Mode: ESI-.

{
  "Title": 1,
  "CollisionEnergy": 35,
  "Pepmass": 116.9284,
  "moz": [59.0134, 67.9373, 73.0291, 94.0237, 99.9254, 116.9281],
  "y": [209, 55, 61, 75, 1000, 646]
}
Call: No confident formula. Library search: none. RT = 0.9 min

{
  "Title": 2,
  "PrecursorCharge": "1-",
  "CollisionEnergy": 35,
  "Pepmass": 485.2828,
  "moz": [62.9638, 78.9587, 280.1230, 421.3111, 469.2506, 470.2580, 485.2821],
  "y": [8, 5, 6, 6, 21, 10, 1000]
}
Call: Ion formula probably C29H42O4P-. A better scan would help confirm this. (p = 0.70). RT = 0.9 min.
Ranked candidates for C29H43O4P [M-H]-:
- CC(C)(C)c1cc2c(c(C(C)(C)C)c1)OP(=O)(O)Oc1c(cc(C(C)(C)C)cc1C(C)(C)C)C2 0.33
- not listed 0.67
Fragment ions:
- 485.2821 C29H42O4P- precursor
- 470.2580 C28H39O4P-•
- 469.2506 C28H38O4P- (CH4 lost)
- 280.1230 C15H21O3P-•
- 78.9587 O3P-

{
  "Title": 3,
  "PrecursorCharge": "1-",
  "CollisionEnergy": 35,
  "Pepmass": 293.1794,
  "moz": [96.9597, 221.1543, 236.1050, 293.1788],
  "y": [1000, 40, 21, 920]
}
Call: C14H29O4S-; most likely C14H30O4S as [M-H]-. No structure assigned. Likely class: Organic sulfuric acids and derivatives. (p = 0.99). RT = 0.9 min.
Ranked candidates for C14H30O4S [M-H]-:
- Myristyl sulfate, CCCCCCCCCCCCCCOS(=O)(=O)O 0.30
- sodium-tetradecyl-sulfate, CCCCC(CC)CCC(CC(C)C)OS(=O)(=O)O 0.11
- not listed 0.59
Fragment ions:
- 293.1788 C14H29O4S- precursor
- 221.1543 C14H21O2- (H8O2S lost)
- 96.9597 HO4S-

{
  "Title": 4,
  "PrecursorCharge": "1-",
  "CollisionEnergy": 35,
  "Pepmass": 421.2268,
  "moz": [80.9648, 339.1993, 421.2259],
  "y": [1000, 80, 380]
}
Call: C20H37O7S-; most likely C20H38O7S as [M-H]-. No structure assigned. Likely class: Fatty Acyls. A better scan would help confirm this. (p = 0.91). RT = 0.9 min.
Ranked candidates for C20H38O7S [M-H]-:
- Docusate, CCCCC(CC)COC(=O)CC(C(=O)OCC(CC)CCCC)S(=O)(=O)O 0.30
- 1,4-dioctoxy-1,4-dioxobutane-2-sulfonic acid, CCCCCCCCOC(=O)CC(C(=O)OCCCCCCCC)S(=O)(=O)O 0.07
- CC(COC(=O)CC(C(=O)OCC(C)CC(C)(C)C)S(=O)(=O)O)CC(C)(C)C 0.07
- 1,4-di(octan-4-yloxy)-1,4-dioxobutane-2-sulfonic acid, CCCCC(CCC)OC(=O)CC(C(=O)OC(CCC)CCCC)S(=O)(=O)O 0.04
- 2,3-bis(2-ethylhexyl)-2-sulfobutanedioic acid, CCCCC(CC)CC(C(=O)O)C(CC(CC)CCCC)(C(=O)O)S(=O)(=O)O 0.04
- not listed 0.48
Fragment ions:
- 421.2259 C20H37O7S- precursor
- 339.1993 C19H31O3S- (CH6O4 lost)
- 80.9648 HO3S-

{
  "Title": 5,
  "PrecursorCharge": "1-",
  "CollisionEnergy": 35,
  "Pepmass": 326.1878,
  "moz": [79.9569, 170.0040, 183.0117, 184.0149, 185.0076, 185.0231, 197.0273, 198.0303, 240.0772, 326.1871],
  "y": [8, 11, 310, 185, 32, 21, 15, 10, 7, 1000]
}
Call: Tentatively 4-dodecan-6-ylbenzenesulfonic acid, CCCCCCC(CCCCC)c1ccc(S(=O)(=O)O)cc1 or a related isomer (C18H30O3S, [M-H]-). Likely class: Benzene and substituted derivatives. What was isolated is the M+1 isotope of that ion. (p = 0.51). RT = 0.9 min

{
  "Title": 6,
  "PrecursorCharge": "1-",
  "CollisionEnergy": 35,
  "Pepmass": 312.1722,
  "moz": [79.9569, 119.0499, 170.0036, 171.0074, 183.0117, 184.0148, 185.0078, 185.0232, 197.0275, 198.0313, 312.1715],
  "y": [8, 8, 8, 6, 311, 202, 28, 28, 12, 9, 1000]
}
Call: C17H27O3S-; most likely C17H28O3S as [M-H]-. No structure assigned. Likely class: Benzene and substituted derivatives. What was isolated is the M+1 isotope of that ion. (p = 0.93). RT = 0.9 min

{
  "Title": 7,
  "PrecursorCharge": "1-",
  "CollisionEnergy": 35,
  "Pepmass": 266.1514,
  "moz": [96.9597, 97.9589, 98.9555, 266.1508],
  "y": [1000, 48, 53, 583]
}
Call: [M-H]- of C12H26O4S; probably Dodecyl sulfate, CCCCCCCCCCCCOS(=O)(=O)O or a near isomer. What was isolated is the M+1 isotope of that ion. (p = 0.85). RT = 0.9 min

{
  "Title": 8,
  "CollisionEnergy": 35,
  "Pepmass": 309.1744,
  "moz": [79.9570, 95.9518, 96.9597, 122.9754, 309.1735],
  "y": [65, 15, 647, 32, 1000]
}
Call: [M-H]- of C14H30O5S; probably C12-ae1s (tentative), CCCCCCCCCCCCOCCOS(=O)(=O)O or a near isomer. (p = 0.81). RT = 0.9 min.
Ranked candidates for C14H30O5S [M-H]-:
- C12-ae1s (tentative), CCCCCCCCCCCCOCCOS(=O)(=O)O 0.81
- not listed 0.19
Fragment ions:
- 309.1735 C14H29O5S- precursor
- 122.9754 C2H3O4S-
- 96.9597 HO4S-

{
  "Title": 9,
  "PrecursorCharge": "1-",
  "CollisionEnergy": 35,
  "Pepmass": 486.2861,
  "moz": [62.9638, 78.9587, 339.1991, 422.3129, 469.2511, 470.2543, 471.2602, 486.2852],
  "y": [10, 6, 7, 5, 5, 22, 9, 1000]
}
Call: Ion formula probably C29H42O4P-. What was isolated is the M+1 isotope of that ion. RT = 0.9 min

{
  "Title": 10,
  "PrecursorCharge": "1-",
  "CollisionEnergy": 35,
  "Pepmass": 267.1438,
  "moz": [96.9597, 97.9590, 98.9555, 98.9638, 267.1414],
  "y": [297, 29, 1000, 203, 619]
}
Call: Likely inorganic or metal-containing ion. (p = 0.80). RT = 0.9 min

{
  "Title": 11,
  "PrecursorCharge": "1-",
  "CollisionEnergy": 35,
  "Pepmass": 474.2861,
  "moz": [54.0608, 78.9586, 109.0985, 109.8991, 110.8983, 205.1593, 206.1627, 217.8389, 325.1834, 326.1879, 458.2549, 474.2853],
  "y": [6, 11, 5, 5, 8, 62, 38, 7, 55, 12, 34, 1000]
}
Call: Ion formula probably C27H40NO6-. A better scan would help confirm this. (p = 0.87). RT = 0.9 min.
Fragment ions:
- 474.2853 C27H40NO6- precursor
- 325.1834 C24H23N-•
- 205.1593 C14H21O-

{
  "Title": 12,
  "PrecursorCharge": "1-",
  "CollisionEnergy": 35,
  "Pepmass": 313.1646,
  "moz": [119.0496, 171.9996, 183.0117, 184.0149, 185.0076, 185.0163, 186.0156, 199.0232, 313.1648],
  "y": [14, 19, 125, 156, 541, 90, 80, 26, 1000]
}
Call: Ion formula probably C17H27O3S-. What was isolated is the M+2 isotope of that ion. RT = 0.9 min

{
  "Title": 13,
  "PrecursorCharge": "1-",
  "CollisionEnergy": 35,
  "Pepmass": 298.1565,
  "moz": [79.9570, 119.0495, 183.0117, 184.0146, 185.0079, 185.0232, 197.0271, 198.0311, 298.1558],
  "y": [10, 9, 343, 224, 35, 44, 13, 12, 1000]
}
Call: C16H25O3S-; most likely C16H26O3S as [M-H]-. No structure assigned. Likely class: Benzene and substituted derivatives. What was isolated is the M+1 isotope of that ion. (p = 0.93). RT = 0.9 min

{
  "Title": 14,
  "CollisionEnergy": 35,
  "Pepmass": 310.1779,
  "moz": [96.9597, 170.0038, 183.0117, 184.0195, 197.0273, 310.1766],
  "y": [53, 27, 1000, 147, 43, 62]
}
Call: The ion is C14H29O5S-. What was isolated is the M+1 isotope of that ion. RT = 0.9 min

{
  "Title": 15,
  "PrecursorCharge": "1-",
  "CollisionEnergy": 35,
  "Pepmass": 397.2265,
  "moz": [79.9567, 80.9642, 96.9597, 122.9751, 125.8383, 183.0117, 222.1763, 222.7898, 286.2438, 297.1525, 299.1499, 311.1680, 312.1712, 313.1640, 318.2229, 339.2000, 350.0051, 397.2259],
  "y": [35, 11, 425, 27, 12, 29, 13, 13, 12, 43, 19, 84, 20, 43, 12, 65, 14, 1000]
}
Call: Tentatively 2-[2-(2-dodecoxyethoxy)ethoxy]ethyl hydrogen sulfate, CCCCCCCCCCCCOCCOCCOCCOS(=O)(=O)O or a related isomer (C18H38O7S, [M-H]-). Likely class: Organic sulfuric acids and derivatives. (p = 0.59). RT = 0.9 min.
Ranked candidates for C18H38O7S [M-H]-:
- 2-[2-(2-dodecoxyethoxy)ethoxy]ethyl hydrogen sulfate, CCCCCCCCCCCCOCCOCCOCCOS(=O)(=O)O 0.59
- not listed 0.41
Fragment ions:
- 397.2259 C18H37O7S- precursor
- 311.1680 C17H27O3S- (CH10O4 lost)
- 297.1525 C16H25O3S-
- 183.0117 C8H7O3S-
- 122.9751 C2H3O4S-
- 96.9597 HO4S-

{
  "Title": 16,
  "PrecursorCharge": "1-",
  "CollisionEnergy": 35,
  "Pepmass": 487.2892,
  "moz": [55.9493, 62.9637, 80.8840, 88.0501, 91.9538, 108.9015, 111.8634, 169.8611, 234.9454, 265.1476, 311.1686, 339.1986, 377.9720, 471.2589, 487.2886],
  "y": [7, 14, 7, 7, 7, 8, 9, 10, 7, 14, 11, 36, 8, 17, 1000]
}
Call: Ion formula probably C29H42O4P-. What was isolated is the M+2 isotope of that ion. RT = 1.0 min

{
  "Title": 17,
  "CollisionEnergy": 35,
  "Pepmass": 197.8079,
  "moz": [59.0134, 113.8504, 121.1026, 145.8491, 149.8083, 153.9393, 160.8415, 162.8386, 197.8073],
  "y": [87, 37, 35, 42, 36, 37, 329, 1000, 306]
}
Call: Likely inorganic or metal-containing ion. (p = 0.80). RT = 1.0 min

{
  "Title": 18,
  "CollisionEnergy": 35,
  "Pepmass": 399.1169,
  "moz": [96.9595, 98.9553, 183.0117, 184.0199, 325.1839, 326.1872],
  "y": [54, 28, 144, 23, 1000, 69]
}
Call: Reads as copper adduct ion (CuC18H28N2O2S-). (p = 0.56). RT = 1.0 min

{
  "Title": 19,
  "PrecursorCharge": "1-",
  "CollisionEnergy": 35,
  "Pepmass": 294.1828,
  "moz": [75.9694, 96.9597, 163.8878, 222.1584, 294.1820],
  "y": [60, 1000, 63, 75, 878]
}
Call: C14H29O4S-; most likely C14H30O4S as [M-H]-. No structure assigned. Likely class: Organic sulfuric acids and derivatives. What was isolated is the M+1 isotope of that ion. (p = 0.90). RT = 1.0 min

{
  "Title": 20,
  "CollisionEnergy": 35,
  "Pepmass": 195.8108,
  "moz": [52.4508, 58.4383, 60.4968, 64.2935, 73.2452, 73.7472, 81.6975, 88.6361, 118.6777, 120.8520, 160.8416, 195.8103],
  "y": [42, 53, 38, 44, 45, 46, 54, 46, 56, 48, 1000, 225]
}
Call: Likely inorganic or metal-containing ion. A better scan would help confirm this. (p = 0.78). RT = 1.0 min

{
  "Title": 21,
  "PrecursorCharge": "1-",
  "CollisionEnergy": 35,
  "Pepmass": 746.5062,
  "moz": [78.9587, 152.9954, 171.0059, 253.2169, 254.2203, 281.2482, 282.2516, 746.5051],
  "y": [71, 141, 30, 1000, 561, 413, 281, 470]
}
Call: Ion formula probably C40H74O10P-. RT = 1.0 min

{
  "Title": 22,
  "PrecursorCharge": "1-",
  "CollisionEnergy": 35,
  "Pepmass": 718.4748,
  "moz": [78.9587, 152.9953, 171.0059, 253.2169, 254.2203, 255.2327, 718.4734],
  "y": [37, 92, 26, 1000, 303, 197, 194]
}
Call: Ion formula probably C38H70O10P-. RT = 1.0 min

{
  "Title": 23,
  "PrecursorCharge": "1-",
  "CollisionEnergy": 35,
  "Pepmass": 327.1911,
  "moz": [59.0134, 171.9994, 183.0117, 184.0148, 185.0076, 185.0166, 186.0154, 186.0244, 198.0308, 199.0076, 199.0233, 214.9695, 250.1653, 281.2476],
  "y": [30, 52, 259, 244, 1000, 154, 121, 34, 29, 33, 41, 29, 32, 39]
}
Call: The ion is C18H29O3S-. What was isolated is the M+2 isotope of that ion. The spectrum may be mixed. RT = 1.0 min

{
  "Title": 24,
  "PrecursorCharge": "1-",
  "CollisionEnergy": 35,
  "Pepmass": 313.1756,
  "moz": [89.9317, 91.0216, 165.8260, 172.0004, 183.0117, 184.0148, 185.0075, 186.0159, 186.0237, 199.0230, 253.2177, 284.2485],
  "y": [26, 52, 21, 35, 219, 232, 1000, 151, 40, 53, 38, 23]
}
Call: Ion formula probably C17H27O3S-. What was isolated is the M+2 isotope of that ion. The spectrum may be mixed. RT = 1.0 min

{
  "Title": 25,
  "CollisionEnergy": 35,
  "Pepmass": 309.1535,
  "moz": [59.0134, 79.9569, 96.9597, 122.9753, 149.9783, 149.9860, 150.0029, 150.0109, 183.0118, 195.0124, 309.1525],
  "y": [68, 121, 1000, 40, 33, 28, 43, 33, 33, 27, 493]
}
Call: Reads as copper adduct ion (CuC17H28N-). (p = 0.61) The spectrum may be mixed. RT = 1.0 min

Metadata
Sample origin: Vibrio cholerae
Instrument: Thermo Fusion Orbitrap
Study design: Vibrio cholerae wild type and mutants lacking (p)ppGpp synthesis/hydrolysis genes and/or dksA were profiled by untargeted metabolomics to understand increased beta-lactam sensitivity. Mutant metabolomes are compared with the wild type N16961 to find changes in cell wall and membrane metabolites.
Sample: material: bacterial cells; method: hilic neg; strain: N16961 background; factor: mutanat; sample source: Bacterial origin
Study: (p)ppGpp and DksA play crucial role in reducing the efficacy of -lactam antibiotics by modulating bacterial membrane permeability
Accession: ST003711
